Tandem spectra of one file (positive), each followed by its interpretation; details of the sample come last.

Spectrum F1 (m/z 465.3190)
85.065 458 C5H9O+; 95.085 159 C7H11+; 113.059 405 C6H9O2+; 211.059 172 C10H11O5+; 251.179 413 C19H23+; 269.189 999; 287.200 286 C19H27O2+; 305.210 330 C19H29O3+; 393.278 154 C27H37O2+; 411.288 226 C27H39O3+; 429.299 206 C27H41O4+; 446.298 190; 447.310 393 C27H43O5+; 465.319 450 precursor
ID: C27H45O6+; most likely C27H44O6 as [M+H]+. No structure assigned. Confidence 0.80. Retention time: 4.9 min.

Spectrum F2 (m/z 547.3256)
81.070 230 C6H9+; 85.028 162 C4H5O2+; 95.085 308 C7H11+; 107.085 250 C8H11+; 109.101 220 C8H13+; 119.085 166 C9H11+; 121.101 233 C9H13+; 135.117 224 C10H15+; 147.116 205 C11H15+; 149.132 164 C11H17+; 215.179 156 C16H23+; 349.252 231 C25H33O+; 367.262 549 C25H35O2+; 385.273 999 C25H37O3+
ID: C31H47O8+; most likely C31H46O8 as [M+H]+. No structure assigned. Confidence 0.85. Retention time: 4.9 min.

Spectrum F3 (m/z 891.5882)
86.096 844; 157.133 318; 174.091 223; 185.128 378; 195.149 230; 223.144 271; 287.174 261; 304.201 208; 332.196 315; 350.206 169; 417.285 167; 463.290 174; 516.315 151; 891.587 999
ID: By mass alone: 157.133 C8H17N2O+, 86.096 C5H12N+. Possible markers: 86.096 (leucine or isoleucine immonium). Retention time: 5.1 min.

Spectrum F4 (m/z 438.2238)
69.070 19 C5H9+; 81.070 22 C6H9+; 95.085 28 C7H11+; 107.085 21 C8H11+; 191.068 32 C9H12NaO3+; 195.114 22; 210.037 52 C7H9NNaO5+; 227.143 24 C16H19O+; 263.175 22; 291.170 59; 394.198 220 C22H29NNaO4+; 395.201 33; 421.229 34; 438.224 999 precursor
ID: C24H33NNaO5+; most likely C24H33NO5 as [M+Na]+. No structure assigned. Confidence 0.75. Retention time: 5.0 min.

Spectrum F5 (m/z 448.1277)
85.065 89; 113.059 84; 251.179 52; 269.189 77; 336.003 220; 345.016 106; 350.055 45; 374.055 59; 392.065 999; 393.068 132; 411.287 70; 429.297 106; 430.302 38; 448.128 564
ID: Reads as metal adduct ion. Confidence 0.50. Retention time: 5.1 min.

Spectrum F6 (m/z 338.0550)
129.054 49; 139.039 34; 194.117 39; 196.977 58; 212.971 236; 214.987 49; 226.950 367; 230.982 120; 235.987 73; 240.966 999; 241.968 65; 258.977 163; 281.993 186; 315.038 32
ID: Reads as inorganic or metal-containing ion. Confidence 0.80. Retention time: 5.1 min.

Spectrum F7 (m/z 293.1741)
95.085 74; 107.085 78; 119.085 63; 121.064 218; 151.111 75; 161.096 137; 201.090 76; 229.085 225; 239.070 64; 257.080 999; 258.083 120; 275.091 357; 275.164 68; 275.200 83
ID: Ion formula C17H25O4+; adduct and structure open. This scan alone may not settle the call. Some main peaks are unassigned, so the spectrum may be mixed. Retention time: 4.9 min.

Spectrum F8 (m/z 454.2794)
81.070 617 C6H9+; 95.085 622 C7H11+; 100.112 999; 107.085 569 C8H11+; 109.064 511 C7H9O+; 109.101 483 C8H13+; 121.101 518 C9H13+; 159.116 726 C12H15+; 177.127 639 C12H17O+; 213.129 484; 371.220 616 C23H31O4+; 389.231 480 C23H33O5+; 401.231 828 C24H33O5+; 419.244 908
ID: Ion formula C24H40NO7+; adduct and structure open. This scan alone may not settle the call. Confidence 0.92. Retention time: 5.0 min.

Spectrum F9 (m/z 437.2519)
81.070 421 C6H9+; 95.085 439 C7H11+; 107.085 411 C8H11+; 133.101 435 C10H13+; 149.096 581 C10H13O+; 159.116 817 C12H15+; 177.127 693 C12H17O+; 315.194 510 C20H27O3+; 371.220 685 C23H31O4+; 383.218 389; 389.231 587 C23H33O5+; 394.198 474 C21H30O7+•; 401.229 881; 419.241 999 C24H35O6+
ID: Best ion formula, uncertain: C24H37O7+. Another ion of the same compound would help confirm this. Confidence 0.60. Retention time: 5.0 min.

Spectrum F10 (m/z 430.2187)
81.070 77 C6H9+; 85.065 74 C5H9O+; 95.085 88 C7H11+; 109.065 70 C7H9O+; 109.101 81 C8H13+; 131.085 74 C10H11+; 182.078 712 C7H13NNaO3+; 214.107 160 C10H16NO4+; 231.138 101 C15H19O2+; 269.189 98 C19H25O+; 271.130 106 C15H20NaO3+; 411.288 147; 412.288 136; 430.218 999 precursor
ID: [M+Na]+ of C22H33NO6; a weak lead is Berkedrimane B, CC(=O)NC(C(=O)OC1CCC(C)(C)C2CC=C3C(=O)OCC3(O)C12C)C(C)C or something close to it. Confidence 0.55. Retention time: 5.0 min.
Structure candidates for C22H33NO6 [M+Na]+, most likely first: Berkedrimane B, CC(=O)NC(C(=O)OC1CCC(C)(C)C2CC=C3C(=O)OCC3(O)C12C)C(C)C: 0.20; Minioluteumide E, CC(=O)NC(C(=O)OC1CC2C(C)(C)CCC(O)C2(C)C2=C1C(=O)OC2)C(C)C: 0.04; Minioluteumide D, CC(=O)NC(C(=O)OC1CCC(C)(C)C2CC(O)C3=C(COC3=O)C12C)C(C)C: 0.03; other: 0.73

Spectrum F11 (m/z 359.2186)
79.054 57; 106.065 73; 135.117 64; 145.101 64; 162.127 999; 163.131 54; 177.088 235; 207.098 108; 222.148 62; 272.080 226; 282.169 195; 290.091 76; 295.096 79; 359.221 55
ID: By mass alone: 162.127 C11H16N+, 145.101 C11H13+, 135.117 C10H15+, 106.065 C7H8N+, 79.054 C6H7+. Retention time: 5.1 min.

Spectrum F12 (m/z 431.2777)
81.070 515 C6H9+; 95.085 581 C7H11+; 107.085 421 C8H11+; 109.101 399 C8H13+; 119.085 391 C9H11+; 121.101 374 C9H13+; 145.101 430 C11H13+; 159.116 482 C12H15+; 182.078 999; 214.107 511; 269.189 651 C19H25O+; 355.262 585 C24H35O2+; 412.288 380; 413.298 369
ID: C26H39O5+; most likely C26H38O5 as [M+H]+. No structure assigned. Confidence 0.76. Retention time: 5.0 min.

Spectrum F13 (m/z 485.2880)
95.085 21 C7H11+; 97.065 28 C6H9O+; 107.085 19 C8H11+; 123.080 21 C8H11O+; 267.173 32 C19H23O+; 311.200 20 C21H27O2+; 407.256 34 C27H35O3+; 425.267 32 C27H37O4+; 427.283 20 C27H39O4+; 443.277 28 C27H39O5+; 445.294 127; 467.261 141; 468.269 28; 485.286 999 precursor
ID: Best ion formula, uncertain: C29H41O6+. This scan alone may not settle the call. Confidence 0.69. Retention time: 5.0 min.

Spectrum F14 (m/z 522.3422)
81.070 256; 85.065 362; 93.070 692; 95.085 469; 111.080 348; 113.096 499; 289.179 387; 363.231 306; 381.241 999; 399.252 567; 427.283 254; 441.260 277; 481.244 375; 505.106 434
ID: By mass alone: 113.096 C7H13O+, 111.080 C7H11O+, 95.085 C7H11+, 93.070 C7H9+, 85.065 C5H9O+, 81.070 C6H9+. Retention time: 5.0 min.

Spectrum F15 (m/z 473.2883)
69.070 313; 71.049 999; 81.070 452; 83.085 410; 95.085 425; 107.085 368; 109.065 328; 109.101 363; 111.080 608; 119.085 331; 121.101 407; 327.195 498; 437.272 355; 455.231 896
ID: By mass alone: 121.101 C9H13+, 119.085 C9H11+, 111.080 C7H11O+, 109.101 C8H13+, 109.065 C7H9O+, 107.085 C8H11+, 95.085 C7H11+, 83.085 C6H11+, 81.070 C6H9+, 71.049 C4H7O+, 69.070 C5H9+. Retention time: 5.1 min.

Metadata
Organism: Alternaria
Instrument: Q Exactive
Study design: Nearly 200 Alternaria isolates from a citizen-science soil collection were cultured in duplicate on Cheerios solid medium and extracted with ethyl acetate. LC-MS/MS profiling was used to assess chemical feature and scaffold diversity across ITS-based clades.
Material: fungal culture extract
Method: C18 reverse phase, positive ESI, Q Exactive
Extract: ethyl acetate
Time: 3 weeks
Project: Chemical and Genetic Fungal Diversity
Accession: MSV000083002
